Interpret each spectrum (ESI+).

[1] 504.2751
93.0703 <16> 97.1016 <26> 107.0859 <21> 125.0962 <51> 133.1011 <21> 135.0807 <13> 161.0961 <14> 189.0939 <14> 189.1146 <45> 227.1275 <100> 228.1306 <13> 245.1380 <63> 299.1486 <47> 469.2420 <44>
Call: By mass alone: 133.1011 C10H13+, 107.0859 C8H11+, 97.1016 C7H13+, 93.0703 C7H9+. Elutes at 4.2 min.

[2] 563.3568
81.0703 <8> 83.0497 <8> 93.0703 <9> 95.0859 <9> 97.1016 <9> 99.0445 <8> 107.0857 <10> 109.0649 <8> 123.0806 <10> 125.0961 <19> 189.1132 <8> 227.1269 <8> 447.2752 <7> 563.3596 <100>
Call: Ranked ion formulas (unconfirmed): C32H51O8+ (100% of fragment height). Under C32H51O8+: fragments: 447.2752 C26H39O6+, 227.1269 C12H19O4+, 189.1132 C9H17O4+, 109.0649 C7H9O+, 107.0857 C8H11+, 99.0445 C5H7O2+, 97.1016 C7H13+, 95.0859 C7H11+, 93.0703 C7H9+, 83.0497 C5H7O+, 81.0703 C6H9+. Elutes at 4.2 min.

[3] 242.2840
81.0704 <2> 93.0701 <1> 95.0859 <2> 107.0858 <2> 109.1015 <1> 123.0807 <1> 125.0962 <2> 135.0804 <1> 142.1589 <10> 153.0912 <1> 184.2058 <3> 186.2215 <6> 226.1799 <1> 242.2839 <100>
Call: Tentatively Tetrabutylammonium, CCCC[N+](CCCC)(CCCC)CCCC (C16H36N, [M]+). Likely class: Organonitrogen compounds. Elutes at 4.0 min.
Fragment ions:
  142.1589 = C9H20N+
  184.2058 = C12H26N+
  186.2215 = C12H28N+
  242.2839 = C16H36N+ (precursor)
Structure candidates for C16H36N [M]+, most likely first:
  Tetrabutylammonium, CCCC[N+](CCCC)(CCCC)CCCC (0.58)
  dibutyl-bis(2-methylpropyl)azanium, CCCC[N+](CCCC)(CC(C)C)CC(C)C (0.04)
  tributyl(2-methylpropyl)azanium, CCCC[N+](CCCC)(CCCC)CC(C)C (0.04)
  other (0.34)

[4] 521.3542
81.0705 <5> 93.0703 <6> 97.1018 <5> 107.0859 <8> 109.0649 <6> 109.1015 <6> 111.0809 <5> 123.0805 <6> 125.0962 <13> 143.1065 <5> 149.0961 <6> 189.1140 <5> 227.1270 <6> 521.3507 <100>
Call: Ranked ion formulas (unconfirmed): C24H49N4O8+ (100% of fragment height). By mass alone: 149.0961 C10H13O+, 111.0809 C7H11O+, 109.1015 C8H13+, 109.0649 C7H9O+, 107.0859 C8H11+, 97.1018 C7H13+, 93.0703 C7H9+, 81.0705 C6H9+. Elutes at 4.1 min.

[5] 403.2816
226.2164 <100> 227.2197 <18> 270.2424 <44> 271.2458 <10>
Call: Tentative composition C20H39N2O6+. Elutes at 4.2 min.
Fragment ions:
  226.2164 = C14H28NO+
  270.2424 = C16H32NO2+
Structure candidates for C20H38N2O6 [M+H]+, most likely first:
  CCCCCCCCCCCC(=O)N(CCO)CCN(CC(=O)O)CC(=O)O (0.28)
  CCCCCCCCCCCC(=O)NCCN(CCOCC(=O)O)CC(=O)O (0.10)
  other (0.62)

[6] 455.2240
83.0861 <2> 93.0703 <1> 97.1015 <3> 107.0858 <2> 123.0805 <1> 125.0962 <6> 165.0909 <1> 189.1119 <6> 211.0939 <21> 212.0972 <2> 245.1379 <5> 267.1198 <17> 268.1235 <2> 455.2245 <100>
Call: Tentative composition C21H36NaO9+. Elutes at 4.0 min.
Fragment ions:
  83.0861 = C6H11+
  93.0703 = C7H9+
  97.1015 = C7H13+
  107.0858 = C8H11+
  165.0909 = C10H13O2+
  189.1119 = C9H17O4+
  211.0939 = C9H16NaO4+
  245.1379 = C12H21O5+
  267.1198 = C12H20NaO5+
  455.2245 = C21H36NaO9+ (precursor)

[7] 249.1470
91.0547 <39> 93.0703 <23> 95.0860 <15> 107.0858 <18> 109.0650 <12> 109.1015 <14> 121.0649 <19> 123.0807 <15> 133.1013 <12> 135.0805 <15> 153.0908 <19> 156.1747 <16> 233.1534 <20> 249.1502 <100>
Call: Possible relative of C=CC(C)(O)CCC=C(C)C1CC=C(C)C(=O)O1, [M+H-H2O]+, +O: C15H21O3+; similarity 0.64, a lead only. By mass alone: 133.1013 C10H13+, 121.0649 C8H9O+, 109.1015 C8H13+, 109.0650 C7H9O+, 107.0858 C8H11+, 95.0860 C7H11+, 93.0703 C7H9+, 91.0547 C7H7+. Elutes at 4.2 min.

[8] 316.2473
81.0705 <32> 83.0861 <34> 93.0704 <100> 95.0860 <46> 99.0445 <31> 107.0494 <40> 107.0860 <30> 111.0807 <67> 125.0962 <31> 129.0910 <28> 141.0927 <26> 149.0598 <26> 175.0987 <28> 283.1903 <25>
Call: Composition C17H34NO4+; not identified further. This scan alone may not settle the call. Elutes at 4.2 min.
Fragment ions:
  81.0705 = C6H9+
  83.0861 = C6H11+
  93.0704 = C7H9+
  95.0860 = C7H11+
  99.0445 = C5H7O2+
  107.0494 = C7H7O+
  107.0860 = C8H11+
  111.0807 = C7H11O+
  129.0910 = C7H13O2+
  149.0598 = C9H9O2+

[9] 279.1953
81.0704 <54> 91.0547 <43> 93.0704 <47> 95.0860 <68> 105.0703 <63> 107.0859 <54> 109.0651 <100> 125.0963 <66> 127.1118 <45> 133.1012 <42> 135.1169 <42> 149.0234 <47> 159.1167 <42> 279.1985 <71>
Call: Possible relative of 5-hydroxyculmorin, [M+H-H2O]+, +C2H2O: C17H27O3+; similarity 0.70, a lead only. Ranked ion formulas (unconfirmed): C17H27O3+ (100% of fragment height). Under C17H27O3+: peaks explained: 159.1167 C12H15+, 135.1169 C10H15+, 133.1012 C10H13+, 127.1118 C8H15O+, 109.0651 C7H9O+, 107.0859 C8H11+, 105.0703 C8H9+, 95.0860 C7H11+, 93.0704 C7H9+, 91.0547 C7H7+, 81.0704 C6H9+. Elutes at 4.1 min.

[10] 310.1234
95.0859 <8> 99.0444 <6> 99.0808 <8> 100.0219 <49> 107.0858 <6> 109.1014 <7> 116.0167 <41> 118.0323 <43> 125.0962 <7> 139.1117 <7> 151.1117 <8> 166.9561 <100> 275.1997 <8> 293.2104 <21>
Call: By mass alone: 109.1014 C8H13+, 107.0858 C8H11+, 99.0808 C6H11O+, 99.0444 C5H7O2+, 95.0859 C7H11+. Elutes at 4.2 min.

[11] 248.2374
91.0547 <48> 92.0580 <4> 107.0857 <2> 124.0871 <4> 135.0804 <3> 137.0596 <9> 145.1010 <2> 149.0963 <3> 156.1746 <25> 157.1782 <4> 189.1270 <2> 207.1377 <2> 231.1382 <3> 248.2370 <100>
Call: Likely formula C17H30N ([M]+, ion C17H30N+). Likely class: Benzene and substituted derivatives. Elutes at 4.1 min.
Fragment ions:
  91.0547 = C7H7+
  107.0857 = C8H11+
  156.1746 = C10H22N+
  248.2370 = C17H30N+ (precursor)
Structure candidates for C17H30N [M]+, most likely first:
  Benzyl-dimethyl-octylammonium, CCCCCCCC[N+](C)(C)Cc1ccccc1 (0.20)
  other (0.80)

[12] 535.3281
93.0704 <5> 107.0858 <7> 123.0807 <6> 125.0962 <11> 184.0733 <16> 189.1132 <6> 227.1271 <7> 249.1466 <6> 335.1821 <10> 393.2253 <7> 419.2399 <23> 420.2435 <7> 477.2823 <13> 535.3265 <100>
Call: By mass alone: 107.0858 C8H11+, 93.0704 C7H9+. Elutes at 4.2 min.

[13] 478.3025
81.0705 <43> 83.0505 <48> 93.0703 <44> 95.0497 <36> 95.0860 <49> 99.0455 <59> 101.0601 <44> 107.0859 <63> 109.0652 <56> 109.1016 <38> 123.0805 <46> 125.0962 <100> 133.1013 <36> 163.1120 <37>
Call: Tentative composition C23H44NO9+. Elutes at 4.0 min.
Fragment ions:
  81.0705 = C6H9+
  93.0703 = C7H9+
  95.0497 = C6H7O+
  95.0860 = C7H11+
  101.0601 = C5H9O2+
  107.0859 = C8H11+
  109.0652 = C7H9O+
  109.1016 = C8H13+
  133.1013 = C10H13+
  163.1120 = C11H15O+

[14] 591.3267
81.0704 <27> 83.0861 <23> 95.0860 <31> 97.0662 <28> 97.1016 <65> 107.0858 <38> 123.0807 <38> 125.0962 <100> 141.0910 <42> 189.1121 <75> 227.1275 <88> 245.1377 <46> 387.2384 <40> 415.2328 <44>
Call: Ranked ion formulas (unconfirmed): C31H47N2O9+ (92% of fragment height). By mass alone: 107.0858 C8H11+, 97.1016 C7H13+, 95.0860 C7H11+, 83.0861 C6H11+, 81.0704 C6H9+. Elutes at 4.2 min.

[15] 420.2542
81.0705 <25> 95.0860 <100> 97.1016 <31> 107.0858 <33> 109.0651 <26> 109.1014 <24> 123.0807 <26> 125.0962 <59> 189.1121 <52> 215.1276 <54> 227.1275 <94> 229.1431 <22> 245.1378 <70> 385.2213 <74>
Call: By mass alone: 109.1014 C8H13+, 109.0651 C7H9O+, 107.0858 C8H11+, 97.1016 C7H13+, 95.0860 C7H11+, 81.0705 C6H9+. Elutes at 3.9 min.

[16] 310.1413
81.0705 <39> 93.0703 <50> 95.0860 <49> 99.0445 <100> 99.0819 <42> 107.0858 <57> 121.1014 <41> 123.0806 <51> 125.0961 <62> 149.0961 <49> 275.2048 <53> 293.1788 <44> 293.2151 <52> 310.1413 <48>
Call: By mass alone: 149.0961 C10H13O+, 121.1014 C9H13+, 107.0858 C8H11+, 99.0445 C5H7O2+, 95.0860 C7H11+, 93.0703 C7H9+, 81.0705 C6H9+. Elutes at 3.9 min.

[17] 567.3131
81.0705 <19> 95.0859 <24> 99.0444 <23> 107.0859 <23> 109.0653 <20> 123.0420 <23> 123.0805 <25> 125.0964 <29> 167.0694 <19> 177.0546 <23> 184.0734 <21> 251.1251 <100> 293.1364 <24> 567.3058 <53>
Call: By mass alone: 109.0653 C7H9O+, 107.0859 C8H11+, 99.0444 C5H7O2+, 95.0859 C7H11+, 81.0705 C6H9+. Elutes at 4.2 min.

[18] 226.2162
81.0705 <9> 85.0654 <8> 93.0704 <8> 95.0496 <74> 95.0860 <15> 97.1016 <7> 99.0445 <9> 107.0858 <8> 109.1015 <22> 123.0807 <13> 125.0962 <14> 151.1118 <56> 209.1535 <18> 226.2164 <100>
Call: Tentative composition C14H28NO+. This spectrum alone may not be enough to confirm it. Elutes at 4.2 min.
Fragment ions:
  81.0705 = C6H9+
  85.0654 = C5H9O+
  93.0704 = C7H9+
  95.0496 = C6H7O+
  95.0860 = C7H11+
  97.1016 = C7H13+
  107.0858 = C8H11+
  109.1015 = C8H13+
  226.2164 = C14H28NO+ (precursor)

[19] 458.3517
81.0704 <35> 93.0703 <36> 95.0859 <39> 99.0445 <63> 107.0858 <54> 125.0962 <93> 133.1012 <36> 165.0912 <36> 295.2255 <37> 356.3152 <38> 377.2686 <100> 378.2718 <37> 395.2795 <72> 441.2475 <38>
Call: By mass alone: 133.1012 C10H13+, 107.0858 C8H11+, 99.0445 C5H7O2+, 95.0859 C7H11+, 93.0703 C7H9+, 81.0704 C6H9+. Elutes at 4.1 min.

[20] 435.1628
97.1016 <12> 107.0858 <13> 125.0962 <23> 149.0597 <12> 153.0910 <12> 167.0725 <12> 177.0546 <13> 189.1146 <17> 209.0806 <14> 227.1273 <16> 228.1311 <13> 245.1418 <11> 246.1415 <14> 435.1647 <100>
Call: Tentative composition C22H27O9+. Another ion of the same compound would help confirm this. Elutes at 4.0 min.
Fragment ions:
  97.1016 = C7H13+
  107.0858 = C8H11+
  149.0597 = C9H9O2+
  153.0910 = C9H13O2+
  177.0546 = C10H9O3+
  209.0806 = C11H13O4+
  227.1273 = C12H19O4+
  246.1415 = C19H18+•
  435.1647 = C22H27O9+ (precursor)

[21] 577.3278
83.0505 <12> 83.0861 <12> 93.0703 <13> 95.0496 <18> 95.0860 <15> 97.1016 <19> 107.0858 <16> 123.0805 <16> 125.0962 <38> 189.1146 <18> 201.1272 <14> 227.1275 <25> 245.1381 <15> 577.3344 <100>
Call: Ranked ion formulas (unconfirmed): C34H45N2O6+ (87% of fragment height). By mass alone: 107.0858 C8H11+, 97.1016 C7H13+, 95.0860 C7H11+, 95.0496 C6H7O+, 93.0703 C7H9+, 83.0861 C6H11+. Elutes at 4.1 min.

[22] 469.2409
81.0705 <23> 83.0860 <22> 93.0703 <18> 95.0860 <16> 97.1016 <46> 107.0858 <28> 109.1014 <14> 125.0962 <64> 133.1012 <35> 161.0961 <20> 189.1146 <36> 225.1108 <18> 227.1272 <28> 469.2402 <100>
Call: Tentative composition C22H38NaO9+. Elutes at 4.2 min.
Fragment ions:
  81.0705 = C6H9+
  83.0860 = C6H11+
  93.0703 = C7H9+
  95.0860 = C7H11+
  97.1016 = C7H13+
  107.0858 = C8H11+
  109.1014 = C8H13+
  133.1012 = C10H13+
  161.0961 = C11H13O+
  225.1108 = C10H18NaO4+
  227.1272 = C12H19O4+
  469.2402 = C22H38NaO9+ (precursor)

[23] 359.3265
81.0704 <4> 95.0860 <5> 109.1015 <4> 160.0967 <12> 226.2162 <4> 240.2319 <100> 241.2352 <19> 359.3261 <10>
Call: Likely CCCCCCCCCCCC(=O)NCCC[N+](C)(C)CC(O)CO or a close isomer (C20H43N2O3, [M]+). Likely class: Fatty Acyls. Elutes at 4.2 min.
Fragment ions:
  81.0704 = C6H9+
  95.0860 = C7H11+
  109.1015 = C8H13+
  160.0967 = C7H14NO3+
  226.2162 = C14H28NO+
  240.2319 = C15H30NO+
  359.3261 = C20H43N2O3+ (precursor)
Structure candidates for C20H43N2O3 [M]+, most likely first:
  CCCCCCCCCCCC(=O)NCCC[N+](C)(C)CC(O)CO (0.70)
  other (0.30)

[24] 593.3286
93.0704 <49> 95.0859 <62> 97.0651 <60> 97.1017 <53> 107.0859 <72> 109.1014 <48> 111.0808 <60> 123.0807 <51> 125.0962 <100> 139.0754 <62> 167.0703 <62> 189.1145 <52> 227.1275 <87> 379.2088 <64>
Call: Ranked ion formulas (unconfirmed): C27H49N2O12+ (100% of fragment height). By mass alone: 111.0808 C7H11O+, 109.1014 C8H13+, 107.0859 C8H11+, 97.1017 C7H13+, 97.0651 C6H9O+, 95.0859 C7H11+, 93.0704 C7H9+. Elutes at 4.2 min.

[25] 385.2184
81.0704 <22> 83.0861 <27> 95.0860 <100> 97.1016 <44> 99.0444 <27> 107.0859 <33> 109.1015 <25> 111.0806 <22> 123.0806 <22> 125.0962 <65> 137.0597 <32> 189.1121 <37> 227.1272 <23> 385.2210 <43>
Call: By mass alone: 111.0806 C7H11O+, 109.1015 C8H13+, 107.0859 C8H11+, 99.0444 C5H7O2+, 97.1016 C7H13+, 95.0860 C7H11+, 83.0861 C6H11+, 81.0704 C6H9+. Elutes at 4.0 min.

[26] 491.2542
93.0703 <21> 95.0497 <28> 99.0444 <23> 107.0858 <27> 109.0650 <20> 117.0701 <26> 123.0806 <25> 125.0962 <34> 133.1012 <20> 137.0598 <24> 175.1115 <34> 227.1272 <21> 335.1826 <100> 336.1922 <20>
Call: By mass alone: 133.1012 C10H13+, 117.0701 C9H9+, 109.0650 C7H9O+, 107.0858 C8H11+, 99.0444 C5H7O2+, 95.0497 C6H7O+, 93.0703 C7H9+. Elutes at 3.9 min.

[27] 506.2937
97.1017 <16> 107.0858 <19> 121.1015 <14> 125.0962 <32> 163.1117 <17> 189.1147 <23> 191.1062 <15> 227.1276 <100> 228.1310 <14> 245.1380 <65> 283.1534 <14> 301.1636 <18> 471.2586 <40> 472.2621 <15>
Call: Tentative composition C24H44NO10+. Elutes at 4.1 min.
Fragment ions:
  97.1017 = C7H13+
  107.0858 = C8H11+
  121.1015 = C9H13+
  163.1117 = C11H15O+
  189.1147 = C12H15NO+•
  191.1062 = C12H15O2+
  227.1276 = C12H19O4+
  245.1380 = C12H21O5+
  283.1534 = C15H23O5+
  301.1636 = C15H25O6+
  471.2586 = C24H39O9+

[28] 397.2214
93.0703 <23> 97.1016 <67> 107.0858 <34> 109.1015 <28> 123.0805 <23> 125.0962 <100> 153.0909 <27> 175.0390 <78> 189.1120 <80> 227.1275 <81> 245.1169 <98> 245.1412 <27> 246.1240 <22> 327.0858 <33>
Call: By mass alone: 109.1015 C8H13+, 107.0858 C8H11+, 97.1016 C7H13+, 93.0703 C7H9+. Elutes at 4.0 min.

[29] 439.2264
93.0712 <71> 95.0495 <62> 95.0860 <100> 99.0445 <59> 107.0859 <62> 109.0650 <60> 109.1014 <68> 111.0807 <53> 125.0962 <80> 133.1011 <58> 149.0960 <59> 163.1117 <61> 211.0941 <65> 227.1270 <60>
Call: By mass alone: 133.1011 C10H13+, 111.0807 C7H11O+, 109.1014 C8H13+, 109.0650 C7H9O+, 107.0859 C8H11+, 99.0445 C5H7O2+, 95.0860 C7H11+, 95.0495 C6H7O+. Elutes at 4.3 min.

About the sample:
Organism: Homo sapiens
MS platform: Q Exactive
Preparation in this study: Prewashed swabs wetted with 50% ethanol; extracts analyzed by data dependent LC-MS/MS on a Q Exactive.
Extract: 50% ethanol swab
Material: skin and surface swab
Data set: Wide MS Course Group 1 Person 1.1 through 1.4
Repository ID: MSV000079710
